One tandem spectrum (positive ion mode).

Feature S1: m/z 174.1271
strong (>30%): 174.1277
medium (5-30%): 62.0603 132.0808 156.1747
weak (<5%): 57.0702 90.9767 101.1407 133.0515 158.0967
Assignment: Composition C12H16N+; not identified further. A better scan would help confirm this. tR 11.8 min.

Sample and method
Source: Loxodonta africana
Acquired on: Q Exactive
Extract: 50% methanol
Material: feces
Method: LC-MS/MS, Q Exactive, DDA
Project: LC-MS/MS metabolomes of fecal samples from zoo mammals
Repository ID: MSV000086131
